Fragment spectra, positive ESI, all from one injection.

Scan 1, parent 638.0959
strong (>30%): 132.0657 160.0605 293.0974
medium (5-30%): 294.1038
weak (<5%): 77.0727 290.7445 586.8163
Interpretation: Small ions: 132.0657 C5H10NO3+. Formula candidates: C26H24NO18+ (score 0.10, explains 82%). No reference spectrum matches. Retention time: 0.5 min.

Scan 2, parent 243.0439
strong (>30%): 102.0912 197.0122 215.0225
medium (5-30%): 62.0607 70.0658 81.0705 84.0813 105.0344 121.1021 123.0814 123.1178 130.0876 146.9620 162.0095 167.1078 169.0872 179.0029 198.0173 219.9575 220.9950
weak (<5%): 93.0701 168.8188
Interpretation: Small ions: 123.0814 C8H11O+, 84.0813 C5H10N+, 81.0705 C6H9+, 70.0658 C4H8N+, 62.0607 C2H8NO+. No confident formula. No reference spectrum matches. Retention time: 2.4 min.

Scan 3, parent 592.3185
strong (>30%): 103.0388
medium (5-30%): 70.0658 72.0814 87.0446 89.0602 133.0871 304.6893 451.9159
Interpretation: Small ions: 103.0388 C4H7O3+, 89.0602 C4H9O2+, 87.0446 C4H7O2+, 72.0814 C4H10N+, 70.0658 C4H8N+. Possible markers: 89.0602 (polyethylene glycol unit), 70.0658 (proline immonium). No confident formula. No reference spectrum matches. Retention time: 2.5 min.

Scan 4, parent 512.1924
strong (>30%): 336.1564 [C19H23NNaO3+] 337.1654 [C18H25O6+]
medium (5-30%): 63.9239 78.9926 111.8817 172.0865 239.7796 414.3059 431.9547
weak (<5%): 52.9040 58.9449
Interpretation: Likely formula C25H31NO9 ([M+Na]+, ion C25H31NNaO9+). This ion alone may not settle the call. Estimated probability 0.76. Retention time: 3.6 min.

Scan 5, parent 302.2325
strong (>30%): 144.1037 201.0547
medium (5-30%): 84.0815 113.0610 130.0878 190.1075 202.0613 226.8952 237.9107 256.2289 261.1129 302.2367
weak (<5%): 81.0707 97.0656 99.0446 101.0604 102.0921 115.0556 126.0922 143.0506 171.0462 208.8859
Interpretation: Best ion formula, uncertain: C16H32NO4+. Much of the strong signal is not assigned to this ion. Retention time: 3.7 min.

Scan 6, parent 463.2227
strong (>30%): 191.1067 [C12H15O2+] 205.1255 [C10H21O2S+] 277.1403 [C14H22NaO4+] 287.2006 [C19H27O2+] 463.2208 [C22H36N2NaO5S+ precursor]
medium (5-30%): 81.0706 [C6H9+] 85.0291 [C4H5O2+] 91.9266 109.1020 [C8H13+] 113.0247 123.1183 141.0195 [C7H4NNaO+•] 149.0616 153.8251 184.0746 [C12H10NO+] 217.1248 [C11H21O2S+] 245.1573 [C13H25O2S+] 246.1581 269.1936 [C16H29OS+]
Interpretation: Tentatively tirofiban, CCCCS(=O)(=O)NC(Cc1ccc(OCCCCC2CCNCC2)cc1)C(=O)O or a related isomer (C22H36N2O5S, [M+Na]+). This ion alone may not settle the call. Estimated probability 0.60. Retention time: 4.6 min.

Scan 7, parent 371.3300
strong (>30%): 85.0285 [C4H5O2+] 268.2628 [C17H34NO+]
medium (5-30%): 57.0706 [C4H9+] 60.0816 [C3H10N+] 86.0325 86.0967 [C5H12N+] 95.0863 [C7H11+] 184.0736 236.2403 269.2657
weak (<5%): 109.1020 313.2406
Interpretation: Likely formula C21H43N2O3 ([M]+, ion C21H43N2O3+). Estimated probability 0.71. Retention time: 4.8 min.

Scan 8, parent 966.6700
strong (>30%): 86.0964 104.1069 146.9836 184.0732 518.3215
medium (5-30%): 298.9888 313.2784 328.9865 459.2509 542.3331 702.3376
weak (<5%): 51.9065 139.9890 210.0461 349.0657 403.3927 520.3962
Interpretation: Small ions: 104.1069 C5H14NO+, 86.0964 C5H12N+. Possible markers: 104.1069 (choline). No confident formula. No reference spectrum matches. Retention time: 5.1 min.

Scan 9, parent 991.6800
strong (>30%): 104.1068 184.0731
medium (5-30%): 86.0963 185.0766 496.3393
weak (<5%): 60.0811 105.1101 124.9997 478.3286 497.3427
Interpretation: Small ions: 104.1068 C5H14NO+, 86.0963 C5H12N+. Possible markers: 104.1068 (choline). No confident formula. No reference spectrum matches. Retention time: 5.1 min.

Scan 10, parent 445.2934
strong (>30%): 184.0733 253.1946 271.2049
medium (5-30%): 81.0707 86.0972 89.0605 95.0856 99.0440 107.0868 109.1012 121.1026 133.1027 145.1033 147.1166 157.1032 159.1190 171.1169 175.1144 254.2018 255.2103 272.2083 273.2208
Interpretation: Small ions: 171.1169 C13H15+, 147.1166 C11H15+, 109.1012 C8H13+, 95.0856 C7H11+, 89.0605 C4H9O2+, 86.0972 C5H12N+, 81.0707 C6H9+. No confident formula. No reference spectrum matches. Retention time: 5.3 min.

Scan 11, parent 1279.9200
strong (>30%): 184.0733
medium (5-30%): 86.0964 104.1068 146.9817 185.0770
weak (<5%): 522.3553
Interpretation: Small ions: 104.1068 C5H14NO+, 86.0964 C5H12N+. Possible markers: 104.1068 (choline). No confident formula. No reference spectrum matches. Retention time: 5.3 min.

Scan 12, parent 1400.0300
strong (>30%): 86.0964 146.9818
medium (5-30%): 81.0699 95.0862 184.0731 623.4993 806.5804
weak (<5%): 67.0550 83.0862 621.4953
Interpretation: Small ions: 95.0862 C7H11+, 86.0964 C5H12N+, 81.0699 C6H9+. No confident formula. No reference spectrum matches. Retention time: 5.9 min.

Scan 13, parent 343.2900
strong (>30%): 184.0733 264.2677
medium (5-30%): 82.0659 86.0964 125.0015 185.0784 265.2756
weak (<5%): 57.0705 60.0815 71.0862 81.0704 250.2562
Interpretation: Small ions: 86.0964 C5H12N+, 82.0659 C5H8N+. No confident formula. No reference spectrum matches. Retention time: 5.9 min.

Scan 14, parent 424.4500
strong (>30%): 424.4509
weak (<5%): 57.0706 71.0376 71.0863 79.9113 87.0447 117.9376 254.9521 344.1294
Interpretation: Best ion formula, uncertain: C28H58NO+. This scan alone may not settle the call. Retention time: 7.0 min.

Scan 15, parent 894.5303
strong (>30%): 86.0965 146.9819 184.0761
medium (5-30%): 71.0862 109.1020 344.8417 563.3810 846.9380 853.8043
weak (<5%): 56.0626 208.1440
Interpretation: Small ions: 109.1020 C8H13+, 86.0965 C5H12N+, 71.0862 C5H11+. No confident formula. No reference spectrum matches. Retention time: 7.1 min.

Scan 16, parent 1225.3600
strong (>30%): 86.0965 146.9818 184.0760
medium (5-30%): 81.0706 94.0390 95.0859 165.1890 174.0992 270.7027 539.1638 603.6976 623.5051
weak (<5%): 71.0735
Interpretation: Small ions: 95.0859 C7H11+, 86.0965 C5H12N+, 81.0706 C6H9+. No confident formula. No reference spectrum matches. Retention time: 7.1 min.

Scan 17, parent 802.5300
strong (>30%): 86.0964 [C5H12N+] 146.9818 [C2H5NaO4P+] 621.4847
medium (5-30%): 57.0703 [C4H9+] 71.0732 71.0858 [C5H11+] 81.0699 [C6H9+] 91.0541 [C7H7+] 95.0855 [C7H11+] 184.0734 313.2726 [C19H37O3+] 745.4770 [C41H71NaO8P+ (C3H7N lost)]
weak (<5%): 67.0546 [C5H7+] 79.0544 83.0855 [C6H11+] 85.1013 93.0698 [C7H9+] 109.1011 [C8H13+] 119.0855 [C9H11+] 599.5038
Interpretation: Likely formula C44H78NO8P ([M+Na]+, ion C44H78NNaO8P+). This scan alone may not settle the call. Estimated probability 0.78. Retention time: 7.1 min.

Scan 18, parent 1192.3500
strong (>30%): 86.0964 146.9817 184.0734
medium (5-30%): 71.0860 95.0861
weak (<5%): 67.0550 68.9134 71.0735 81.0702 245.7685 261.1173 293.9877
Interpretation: Small ions: 95.0861 C7H11+, 86.0964 C5H12N+, 71.0860 C5H11+. No confident formula. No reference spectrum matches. Retention time: 7.4 min.

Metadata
Source: Homo sapiens
MS platform: Q Exactive
Preparation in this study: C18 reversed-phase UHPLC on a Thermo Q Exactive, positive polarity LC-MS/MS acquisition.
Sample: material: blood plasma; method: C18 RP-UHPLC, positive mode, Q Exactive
Data set: ONR HumanStudy
